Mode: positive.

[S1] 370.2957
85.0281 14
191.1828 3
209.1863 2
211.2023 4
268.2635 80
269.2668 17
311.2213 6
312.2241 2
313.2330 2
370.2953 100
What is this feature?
Tentatively the lipid CAR 14:1 (C21H40NO4, [M]+). Estimated probability 0.63. tR 321 s.

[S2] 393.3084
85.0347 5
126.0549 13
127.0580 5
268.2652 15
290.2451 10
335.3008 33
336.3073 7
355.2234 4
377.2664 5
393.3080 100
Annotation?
Tentatively Myristamidopropyl betaine, CCCCCCCCCCCCCC(=O)NCCC[N+](C)(C)CC(=O)[O-] or a related isomer (C21H42N2O3, [M+Na]+). Class: Carboxylic acids and derivatives. A better scan would help confirm this. Estimated probability 0.68. tR 313 s.
Possible structures for C21H42N2O3 [M+Na]+ (probability): Myristamidopropyl betaine, CCCCCCCCCCCCCC(=O)NCCC[N+](C)(C)CC(=O)[O-] 0.68; none of these 0.32

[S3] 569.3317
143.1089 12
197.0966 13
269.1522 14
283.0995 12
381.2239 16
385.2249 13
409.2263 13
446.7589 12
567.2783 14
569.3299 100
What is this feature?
Best ion formula, uncertain: C28H50NaO10+. This ion alone may not settle the call. tR 303 s.

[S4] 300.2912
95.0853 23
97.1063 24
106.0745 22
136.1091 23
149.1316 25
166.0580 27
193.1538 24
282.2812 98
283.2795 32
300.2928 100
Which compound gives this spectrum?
Mass differences fit H2O to 282.2812. Fragment formulas: 282.2812 C18H36NO+, 149.1316 C11H17+, 95.0853 C7H11+. Best ion formula, uncertain: C18H38NO2+. tR 329 s.

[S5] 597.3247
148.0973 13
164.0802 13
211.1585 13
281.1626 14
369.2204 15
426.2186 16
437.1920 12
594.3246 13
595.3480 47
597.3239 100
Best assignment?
Best ion formula, uncertain: C29H50NaO11+. This ion alone may not settle the call. tR 310 s.

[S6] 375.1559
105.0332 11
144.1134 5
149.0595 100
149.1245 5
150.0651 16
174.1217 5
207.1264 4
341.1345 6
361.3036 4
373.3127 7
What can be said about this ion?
Candidate ion formulas, none certain: C22H22F3O2+, score 0.14. tR 326 s.

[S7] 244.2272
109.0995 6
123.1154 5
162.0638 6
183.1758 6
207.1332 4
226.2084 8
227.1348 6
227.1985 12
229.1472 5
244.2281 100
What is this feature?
Best ion formula, uncertain: C14H30NO2+. tR 321 s.

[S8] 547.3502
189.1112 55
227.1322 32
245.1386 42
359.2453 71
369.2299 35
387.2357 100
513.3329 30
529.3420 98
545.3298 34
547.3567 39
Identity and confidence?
Mass differences fit H2O to 529.3420. Best ion formula, uncertain: C28H51O10+. tR 302 s.

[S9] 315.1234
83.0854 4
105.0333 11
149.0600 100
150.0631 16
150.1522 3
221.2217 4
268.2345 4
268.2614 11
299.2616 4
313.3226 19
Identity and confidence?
Best ion formula, uncertain: C18H19O5+. Estimated probability 0.54. tR 327 s.
Possible structures for C18H18O5 [M+H]+ (probability): Diethylene glycol dibenzoate, O=C(OCCOCCOC(=O)c1ccccc1)c1ccccc1 0.40; none of these 0.60

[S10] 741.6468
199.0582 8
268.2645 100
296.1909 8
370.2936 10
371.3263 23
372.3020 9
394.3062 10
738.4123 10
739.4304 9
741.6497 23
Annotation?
Best ion formula, uncertain: C42H85N4O6+. A better scan would help confirm this. Estimated probability 0.77. tR 317 s.
Possible structures for C21H42N2O3 [2M+H]+ (probability): Myristamidopropyl betaine, CCCCCCCCCCCCCC(=O)NCCC[N+](C)(C)CC(=O)[O-] 0.30; none of these 0.70

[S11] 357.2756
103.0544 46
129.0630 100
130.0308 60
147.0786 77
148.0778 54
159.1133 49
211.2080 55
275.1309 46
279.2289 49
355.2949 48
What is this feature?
Mass differences fit C6H6 to 279.2289. Best ion formula, uncertain: C19H37N2O4+. A better scan would help confirm this. Some main peaks are unassigned, so the spectrum may be mixed. tR 317 s.

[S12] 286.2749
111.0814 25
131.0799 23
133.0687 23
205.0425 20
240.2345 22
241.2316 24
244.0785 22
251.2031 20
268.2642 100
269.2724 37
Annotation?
Mass differences fit H2O to 268.2642, C2H6O to 240.2345. Fragment formulas: 268.2642 C17H34NO+, 240.2345 C15H30NO+, 111.0814 C7H11O+. C17H36NO2+; most likely C17H35NO2 as [M+H]+. No structure assigned. Some main peaks are unassigned, so the spectrum may be mixed. tR 310 s.

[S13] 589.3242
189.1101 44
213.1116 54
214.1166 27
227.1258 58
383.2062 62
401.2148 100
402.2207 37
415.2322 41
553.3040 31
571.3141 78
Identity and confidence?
Mass differences fit H2O to 571.3141, 2 H2O to 553.3040. Fragments: 571.3141 C29H47O11+, 401.2148 C20H33O8+, 383.2062 C20H31O7+, 227.1258 C12H19O4+. Best ion formula, uncertain: C29H49O12+. tR 303 s.

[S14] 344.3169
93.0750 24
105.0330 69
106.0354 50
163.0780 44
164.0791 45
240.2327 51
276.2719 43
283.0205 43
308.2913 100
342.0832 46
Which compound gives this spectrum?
Best ion formula, uncertain: C20H42NO3+. A better scan would help confirm this. Some main peaks are unassigned, so the spectrum may be mixed. tR 324 s.

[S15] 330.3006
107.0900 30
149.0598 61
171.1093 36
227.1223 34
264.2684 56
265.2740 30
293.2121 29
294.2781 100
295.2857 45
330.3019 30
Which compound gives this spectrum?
Mass differences fit 2 H2O to 294.2781. Best ion formula, uncertain: C19H40NO3+. Some main peaks are unassigned, so the spectrum may be mixed. tR 304 s.

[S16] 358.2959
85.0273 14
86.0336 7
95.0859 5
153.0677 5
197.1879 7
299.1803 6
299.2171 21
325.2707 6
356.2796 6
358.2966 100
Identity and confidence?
Best ion formula, uncertain: C20H40NO4+. A better scan would help confirm this. tR 311 s.

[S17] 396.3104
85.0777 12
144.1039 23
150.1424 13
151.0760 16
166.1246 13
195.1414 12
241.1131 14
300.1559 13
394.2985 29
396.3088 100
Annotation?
Best ion formula, uncertain: C23H42NO4+. tR 328 s.

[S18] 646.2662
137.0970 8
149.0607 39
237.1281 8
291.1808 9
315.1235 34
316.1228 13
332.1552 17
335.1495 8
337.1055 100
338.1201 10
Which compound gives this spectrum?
Tentatively Diethylene glycol dibenzoate, O=C(OCCOCCOC(=O)c1ccccc1)c1ccccc1 (C18H18O5, [2M+NH4]+). This ion alone may not settle the call. Estimated probability 0.67. tR 327 s.

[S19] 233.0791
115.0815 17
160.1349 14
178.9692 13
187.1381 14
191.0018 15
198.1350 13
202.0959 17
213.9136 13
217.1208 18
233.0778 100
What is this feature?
Best ion formula, uncertain: C11H14NaO4+. A better scan would help confirm this. Some main peaks are unassigned, so the spectrum may be mixed. tR 306 s.

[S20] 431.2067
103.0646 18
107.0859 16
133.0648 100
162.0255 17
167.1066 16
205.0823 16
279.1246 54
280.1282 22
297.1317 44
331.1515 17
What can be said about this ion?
Best ion formula, uncertain: C24H31O7+. Estimated probability 0.57. tR 306 s.

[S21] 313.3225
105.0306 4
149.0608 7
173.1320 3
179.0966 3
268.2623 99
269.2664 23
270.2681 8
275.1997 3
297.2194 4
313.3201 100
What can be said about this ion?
C19H41N2O+; most likely C19H40N2O as [M+H]+. No structure assigned. A better scan would help confirm this. Estimated probability 0.78. tR 315 s.

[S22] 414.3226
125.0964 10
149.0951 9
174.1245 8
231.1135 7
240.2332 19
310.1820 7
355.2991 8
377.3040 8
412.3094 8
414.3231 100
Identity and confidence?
Best ion formula, uncertain: C23H44NO5+. A better scan would help confirm this. tR 307 s.

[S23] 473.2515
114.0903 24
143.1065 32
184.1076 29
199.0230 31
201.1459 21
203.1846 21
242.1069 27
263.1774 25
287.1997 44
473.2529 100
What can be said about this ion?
Best ion formula, uncertain: C25H38NaO7+. A better scan would help confirm this. tR 329 s.

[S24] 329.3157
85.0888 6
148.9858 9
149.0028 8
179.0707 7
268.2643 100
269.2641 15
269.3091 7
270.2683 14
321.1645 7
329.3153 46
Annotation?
C19H41N2O2+; most likely C19H40N2O2 as [M+H]+. No structure assigned. Estimated probability 0.78. tR 320 s.
Possible structures for C19H40N2O2 [M+H]+ (probability): N,N-dimethyl-3-(tetradecanoylamino)propan-1-amine oxide, CCCCCCCCCCCCCC(=O)NCCC[N+](C)(C)[O-] 0.14; none of these 0.86

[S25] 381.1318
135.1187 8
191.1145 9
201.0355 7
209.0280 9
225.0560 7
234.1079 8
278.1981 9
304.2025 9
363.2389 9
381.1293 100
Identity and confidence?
Best ion formula, uncertain: C20H22NaO6+. This ion alone may not settle the call. tR 327 s.

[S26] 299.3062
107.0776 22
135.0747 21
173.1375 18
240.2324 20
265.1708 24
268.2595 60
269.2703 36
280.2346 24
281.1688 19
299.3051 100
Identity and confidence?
Mass differences fit C3H9N to 240.2324. Best ion formula, uncertain: C18H39N2O+. A better scan would help confirm this. Some main peaks are unassigned, so the spectrum may be mixed. tR 313 s.

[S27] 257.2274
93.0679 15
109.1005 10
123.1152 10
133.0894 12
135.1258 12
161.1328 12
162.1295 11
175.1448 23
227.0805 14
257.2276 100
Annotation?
Best ion formula, uncertain: C19H29+. A better scan would help confirm this. tR 329 s.

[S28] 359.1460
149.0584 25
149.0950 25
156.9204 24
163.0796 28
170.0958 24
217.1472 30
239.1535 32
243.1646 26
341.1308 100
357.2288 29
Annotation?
Best ion formula, uncertain: C20H23O6+. A better scan would help confirm this. Some main peaks are unassigned, so the spectrum may be mixed. tR 328 s.

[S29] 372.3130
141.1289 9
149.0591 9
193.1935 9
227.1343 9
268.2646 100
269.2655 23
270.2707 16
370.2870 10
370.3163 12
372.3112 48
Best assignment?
Best ion formula, uncertain: C21H42NO4+. A better scan would help confirm this. Estimated probability 0.73. tR 332 s.

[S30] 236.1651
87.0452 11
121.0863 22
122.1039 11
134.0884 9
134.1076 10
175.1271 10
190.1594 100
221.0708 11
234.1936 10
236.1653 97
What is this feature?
Mass differences fit CH2O2 to 190.1594. Assigned ions: 190.1594 C13H20N+, 87.0452 C4H7O2+. Best ion formula, uncertain: C14H22NO2+. Estimated probability 0.68. tR 310 s.

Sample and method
Source: Homo sapiens
Mass spectrometer: maXis
Study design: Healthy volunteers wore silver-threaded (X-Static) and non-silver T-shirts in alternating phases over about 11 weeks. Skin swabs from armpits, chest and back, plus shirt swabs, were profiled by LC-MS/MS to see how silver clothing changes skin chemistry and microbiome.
This injection: method: reverse phase C18, positive ESI, Maxis Impact II; material: skin swab, armpit; clinical group: healthy; time: Week 11
Title: Lululemon clothes study
